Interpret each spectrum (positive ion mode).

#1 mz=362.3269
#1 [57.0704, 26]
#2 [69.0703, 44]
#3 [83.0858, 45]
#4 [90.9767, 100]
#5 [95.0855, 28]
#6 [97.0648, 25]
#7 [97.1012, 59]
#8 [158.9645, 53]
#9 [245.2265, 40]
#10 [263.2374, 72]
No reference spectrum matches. Formula: undetermined. Low-mass fragments fit 97.1012 C7H13+, 97.0648 C6H9O+, 95.0855 C7H11+, 83.0858 C6H11+, 69.0703 C5H9+, 57.0704 C4H9+. RT = 301 s

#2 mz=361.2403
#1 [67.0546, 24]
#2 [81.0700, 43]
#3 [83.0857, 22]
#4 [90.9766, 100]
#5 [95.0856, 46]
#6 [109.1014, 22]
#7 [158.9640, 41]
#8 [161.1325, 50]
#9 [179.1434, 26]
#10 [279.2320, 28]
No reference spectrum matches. Formula: undetermined. Low-mass fragments fit 161.1325 C12H17+, 109.1014 C8H13+, 95.0856 C7H11+, 83.0857 C6H11+, 81.0700 C6H9+, 67.0546 C5H7+. RT = 255 s

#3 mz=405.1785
#1 [70.0654, 14] C4H8N+
#2 [84.0809, 9] C5H10N+
#3 [86.0965, 12] C5H12N+
#4 [121.1013, 8] C9H13+
#5 [123.0804, 7] C8H11O+
#6 [133.0650, 10] C9H9O+
#7 [146.0967, 14] C10H12N+
#8 [195.0654, 10] C10H11O4+
#9 [371.1126, 20]
#10 [405.1779, 100] C22H26N2NaO4+ (precursor)
Tentative composition C22H26N2NaO4+. This ion alone may not settle the call. RT = 210 s

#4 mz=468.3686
#1 [95.0856, 13] C7H11+
#2 [133.1015, 11] C10H13+
#3 [145.1016, 18] C11H13+
#4 [213.1645, 11] C16H21+
#5 [241.1954, 10] C18H25+
#6 [381.3146, 13]
#7 [397.3102, 100] C27H41O2+
#8 [398.3138, 37]
#9 [399.3260, 13]
#10 [415.3206, 23] C27H43O3+
[M+NH4]+ of C27H46O5, probably trihydroxycholestanoic acid, CC(CCCC(C)C1CCC2C3C(O)CC4CC(O)CCC4(C)C3CC(O)C12C)C(=O)O. Class: Steroids and steroid derivatives. RT = 263 s.
Structure candidates for C27H46O5 [M+NH4]+, most likely first: trihydroxycholestanoic acid, CC(CCCC(C)C1CCC2C3C(O)CC4CC(O)CCC4(C)C3CC(O)C12C)C(=O)O, p=0.76; CC(CCCC(C)C1CC(O)C2C3C(O)CC4CC(O)CCC4(C)C3CCC12C)C(=O)O, p=0.03; other, p=0.21

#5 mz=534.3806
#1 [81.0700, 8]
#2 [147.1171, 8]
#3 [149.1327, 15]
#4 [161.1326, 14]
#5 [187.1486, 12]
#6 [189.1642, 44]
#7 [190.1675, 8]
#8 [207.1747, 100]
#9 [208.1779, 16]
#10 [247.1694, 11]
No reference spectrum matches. Formula candidates: C31H52NO6+ (90% of fragment height). Low-mass fragments fit 161.1326 C12H17+, 149.1327 C11H17+, 147.1171 C11H15+, 81.0700 C6H9+. RT = 285 s

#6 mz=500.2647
#1 [59.0496, 100] C3H7O+
#2 [91.8884, 6]
#3 [95.0493, 13] C6H7O+
#4 [105.0699, 6] C8H9+
#5 [109.1334, 6]
#6 [117.0913, 22] C6H13O2+
#7 [145.1015, 8] C11H13+
#8 [233.1957, 6]
#9 [268.9407, 6]
#10 [449.3641, 6]
Tentative composition C28H38NO7+. This ion alone may not settle the call. RT = 243 s

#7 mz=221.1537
#1 [81.0700, 37] C6H9+
#2 [90.9767, 100]
#3 [93.0699, 80] C7H9+
#4 [95.0855, 48] C7H11+
#5 [119.0858, 36] C9H11+
#6 [123.0807, 51] C8H11O+
#7 [135.1171, 46] C10H15+
#8 [185.1330, 36] C14H17+
#9 [203.1435, 79] C14H19O+
#10 [221.1538, 86] C14H21O2+ (precursor)
The ion is C14H21O2+. RT = 207 s

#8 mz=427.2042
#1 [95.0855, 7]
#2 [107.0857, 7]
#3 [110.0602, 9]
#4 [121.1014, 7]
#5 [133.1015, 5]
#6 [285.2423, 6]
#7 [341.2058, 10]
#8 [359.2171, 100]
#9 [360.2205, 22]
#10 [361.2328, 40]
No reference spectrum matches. Formula: undetermined. Low-mass fragments fit 121.1014 C9H13+, 110.0602 C6H8NO+, 107.0857 C8H11+, 95.0855 C7H11+. RT = 293 s

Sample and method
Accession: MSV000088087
